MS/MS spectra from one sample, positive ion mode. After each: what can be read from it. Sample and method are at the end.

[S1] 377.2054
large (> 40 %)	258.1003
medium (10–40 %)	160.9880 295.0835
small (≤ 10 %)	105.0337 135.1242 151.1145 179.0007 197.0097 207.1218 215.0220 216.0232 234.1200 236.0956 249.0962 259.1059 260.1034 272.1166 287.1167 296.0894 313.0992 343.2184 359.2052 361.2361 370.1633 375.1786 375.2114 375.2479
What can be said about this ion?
Tentative composition C20H29N2O5+. This ion alone may not settle the call. Elutes at 4.0 min.
Peak formulas, by exact mass: 105.0337: C7H5O+

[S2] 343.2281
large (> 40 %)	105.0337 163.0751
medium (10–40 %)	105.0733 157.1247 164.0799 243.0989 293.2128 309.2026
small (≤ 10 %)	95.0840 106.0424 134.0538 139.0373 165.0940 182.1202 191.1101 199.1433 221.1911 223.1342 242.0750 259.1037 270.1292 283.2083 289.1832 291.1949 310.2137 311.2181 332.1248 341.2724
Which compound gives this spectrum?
Tentative composition C22H31O3+. Elutes at 4.4 min.
Peak formulas, by exact mass: 293.2128: C18H29O3+; 291.1949: C18H27O3+; 243.0989: C15H15O3+; 223.1342: C13H19O3+; 221.1911: C15H25O+; 163.0751: C10H11O2+; 139.0373: C7H7O3+; 105.0337: C7H5O+; 95.0840: C7H11+

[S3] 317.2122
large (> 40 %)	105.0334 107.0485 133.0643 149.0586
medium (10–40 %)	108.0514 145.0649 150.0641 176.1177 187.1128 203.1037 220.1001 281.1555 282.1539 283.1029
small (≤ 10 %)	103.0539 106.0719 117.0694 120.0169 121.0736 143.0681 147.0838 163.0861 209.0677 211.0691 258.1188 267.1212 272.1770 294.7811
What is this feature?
Tentative composition C20H29O3+. Elutes at 3.1 min.
Chance of each structure for C20H28O3 [M+H]+: CC(C)c1cc(C=O)c(C2(C)CCCC(C)(C)C2C=O)cc1O (0.37); none of these (0.63)
Peak formulas, by exact mass: 203.1037: C13H15O2+; 187.1128: C13H15O+; 149.0586: C9H9O2+; 145.0649: C10H9O+; 143.0681: C7H11O3+; 133.0643: C9H9O+; 117.0694: C9H9+; 107.0485: C7H7O+; 105.0334: C7H5O+; 103.0539: C8H7+

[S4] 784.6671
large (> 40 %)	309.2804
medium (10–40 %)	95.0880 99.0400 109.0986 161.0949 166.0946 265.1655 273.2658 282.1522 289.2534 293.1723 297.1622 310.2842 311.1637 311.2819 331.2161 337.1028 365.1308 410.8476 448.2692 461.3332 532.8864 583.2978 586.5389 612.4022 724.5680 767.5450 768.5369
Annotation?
Tentative composition C52H86N3O2+. This ion alone may not settle the call. Elutes at 7.7 min.
Peak formulas, by exact mass: 331.2161: C23H27N2+; 309.2804: C20H37O2+; 297.1622: C23H21+; 289.2534: C20H33O+; 265.1655: C18H21N2+; 166.0946: C8H12N3O+; 161.0949: C11H13O+

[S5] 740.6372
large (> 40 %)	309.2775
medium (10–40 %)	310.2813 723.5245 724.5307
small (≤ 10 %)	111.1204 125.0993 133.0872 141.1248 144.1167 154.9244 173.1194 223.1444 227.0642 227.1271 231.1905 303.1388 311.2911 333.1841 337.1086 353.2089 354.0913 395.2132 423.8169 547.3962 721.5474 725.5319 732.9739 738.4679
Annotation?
Tentative composition C44H86NO7+. Elutes at 7.7 min.
Peak formulas, by exact mass: 311.2911: C20H39O2+; 309.2775: C20H37O2+; 227.1271: C12H19O4+; 223.1444: C17H19+; 141.1248: C9H17O+

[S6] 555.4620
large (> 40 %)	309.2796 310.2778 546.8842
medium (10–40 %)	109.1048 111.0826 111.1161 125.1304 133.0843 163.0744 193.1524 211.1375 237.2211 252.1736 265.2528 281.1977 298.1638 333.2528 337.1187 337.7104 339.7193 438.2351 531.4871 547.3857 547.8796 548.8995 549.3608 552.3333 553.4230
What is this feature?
Tentative composition C33H63O6+. Elutes at 7.5 min.

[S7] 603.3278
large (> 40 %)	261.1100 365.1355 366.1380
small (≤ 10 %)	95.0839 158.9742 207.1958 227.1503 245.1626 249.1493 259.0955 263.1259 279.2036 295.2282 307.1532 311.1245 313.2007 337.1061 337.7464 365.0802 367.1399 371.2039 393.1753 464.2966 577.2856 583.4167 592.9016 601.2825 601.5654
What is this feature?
Tentative composition C30H49O12+. The selected precursor is its M+2 isotope peak. Elutes at 6.2 min.

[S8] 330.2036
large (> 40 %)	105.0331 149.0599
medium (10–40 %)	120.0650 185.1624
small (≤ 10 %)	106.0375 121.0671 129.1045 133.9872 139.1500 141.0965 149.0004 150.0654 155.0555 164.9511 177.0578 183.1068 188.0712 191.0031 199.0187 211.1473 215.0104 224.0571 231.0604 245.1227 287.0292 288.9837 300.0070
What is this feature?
Tentative composition C20H28NO3+. This spectrum alone may not be enough to confirm it. Elutes at 1.2 min.
Chance of each structure for C20H27NO3 [M+H]+: Piperamide-C9:1, O=C(CCCCCCC=Cc1ccc2c(c1)OCO2)N1CCCC1 (0.28); none of these (0.72)
Peak formulas, by exact mass: 211.1473: C16H19+; 188.0712: C11H10NO2+; 149.0599: C9H9O2+; 120.0650: C4H10NO3+; 105.0331: C7H5O+

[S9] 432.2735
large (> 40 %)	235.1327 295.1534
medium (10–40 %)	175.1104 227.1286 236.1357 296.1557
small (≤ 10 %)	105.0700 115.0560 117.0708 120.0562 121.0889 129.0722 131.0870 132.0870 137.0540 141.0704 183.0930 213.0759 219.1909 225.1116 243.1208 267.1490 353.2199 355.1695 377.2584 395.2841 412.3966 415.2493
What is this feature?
Tentative composition C25H38NO5+. Elutes at 4.2 min.
Peak formulas, by exact mass: 415.2493: C25H35O5+; 295.1534: C16H23O5+; 243.1208: C12H19O5+; 235.1327: C14H19O3+; 225.1116: C12H17O4+; 213.0759: C10H13O5+; 175.1104: C12H15O+; 141.0704: C11H9+; 117.0708: C9H9+; 105.0700: C8H9+

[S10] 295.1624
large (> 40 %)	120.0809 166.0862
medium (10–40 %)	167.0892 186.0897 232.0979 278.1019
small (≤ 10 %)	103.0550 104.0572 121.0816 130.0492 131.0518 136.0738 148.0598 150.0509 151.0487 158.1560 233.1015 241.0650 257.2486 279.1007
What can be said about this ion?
Likely formula C15H22N2O4 ([M+H]+, ion C15H23N2O4+). Elutes at 1.9 min.
Peak formulas, by exact mass: 232.0979: C13H14NO3+; 186.0897: C12H12NO+; 166.0862: C9H12NO2+; 136.0738: C8H10NO+; 130.0492: C5H8NO3+; 120.0809: C8H10N+; 103.0550: C8H7+

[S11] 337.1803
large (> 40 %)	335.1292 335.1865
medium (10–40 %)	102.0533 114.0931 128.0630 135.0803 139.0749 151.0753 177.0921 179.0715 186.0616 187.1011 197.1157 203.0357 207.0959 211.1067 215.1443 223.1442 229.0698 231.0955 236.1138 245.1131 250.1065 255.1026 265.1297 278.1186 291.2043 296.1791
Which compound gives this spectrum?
Tentative composition C20H26NaO3+. This ion alone may not settle the call. Elutes at 3.6 min.

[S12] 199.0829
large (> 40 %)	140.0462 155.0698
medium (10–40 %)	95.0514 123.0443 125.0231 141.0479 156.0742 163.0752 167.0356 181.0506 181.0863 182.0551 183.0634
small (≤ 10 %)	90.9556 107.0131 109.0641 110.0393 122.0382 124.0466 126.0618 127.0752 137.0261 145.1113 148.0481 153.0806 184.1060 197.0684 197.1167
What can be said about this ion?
Tentative composition C7H11N4O3+. Elutes at 2.3 min.

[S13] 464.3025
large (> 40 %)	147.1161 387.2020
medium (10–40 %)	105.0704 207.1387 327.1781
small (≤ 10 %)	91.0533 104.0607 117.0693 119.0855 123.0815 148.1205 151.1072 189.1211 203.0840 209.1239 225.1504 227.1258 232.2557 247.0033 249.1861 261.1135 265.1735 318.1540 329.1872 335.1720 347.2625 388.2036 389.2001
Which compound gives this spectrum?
Tentative composition C26H42NO6+. This spectrum alone may not be enough to confirm it. Elutes at 4.9 min.
Peak formulas, by exact mass: 327.1781: C17H27O6+; 261.1135: C15H17O4+; 227.1258: C12H19O4+; 207.1387: C13H19O2+; 147.1161: C11H15+; 119.0855: C9H11+; 105.0704: C8H9+; 91.0533: C7H7+

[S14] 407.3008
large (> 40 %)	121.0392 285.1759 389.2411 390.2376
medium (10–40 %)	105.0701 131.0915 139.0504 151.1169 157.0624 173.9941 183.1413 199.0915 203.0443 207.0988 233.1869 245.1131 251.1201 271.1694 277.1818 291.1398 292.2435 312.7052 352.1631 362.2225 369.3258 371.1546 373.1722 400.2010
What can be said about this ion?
Tentative composition C21H43O7+. This ion alone may not settle the call. Elutes at 5.0 min.

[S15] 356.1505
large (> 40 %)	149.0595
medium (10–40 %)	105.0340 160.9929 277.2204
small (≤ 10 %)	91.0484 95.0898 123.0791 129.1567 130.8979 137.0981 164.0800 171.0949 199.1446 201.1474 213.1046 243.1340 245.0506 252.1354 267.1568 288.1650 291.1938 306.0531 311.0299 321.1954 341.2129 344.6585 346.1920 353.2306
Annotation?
Tentative composition C20H22NO5+. Elutes at 5.4 min.
Peak formulas, by exact mass: 252.1354: C17H18NO+; 243.1340: C16H19O2+; 149.0595: C9H9O2+; 123.0791: C8H11O+; 105.0340: C7H5O+

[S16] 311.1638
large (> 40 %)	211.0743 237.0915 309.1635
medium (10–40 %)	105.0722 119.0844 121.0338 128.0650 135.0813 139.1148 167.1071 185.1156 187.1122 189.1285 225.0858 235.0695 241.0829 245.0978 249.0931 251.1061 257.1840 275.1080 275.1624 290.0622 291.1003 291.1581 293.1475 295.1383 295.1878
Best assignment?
Tentative composition C20H23O3+. Elutes at 3.0 min.

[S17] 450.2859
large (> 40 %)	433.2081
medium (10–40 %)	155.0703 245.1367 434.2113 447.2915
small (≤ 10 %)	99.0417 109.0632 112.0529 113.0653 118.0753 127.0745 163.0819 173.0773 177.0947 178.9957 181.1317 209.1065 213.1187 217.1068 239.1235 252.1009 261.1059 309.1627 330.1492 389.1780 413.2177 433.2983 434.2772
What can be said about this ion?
Tentative composition C25H40NO6+. Much of the strong signal is not assigned to this ion. Elutes at 4.0 min.

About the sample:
Organism: Homo sapiens
Instrument: maXis
Sample metadata: material: skin swab
Title: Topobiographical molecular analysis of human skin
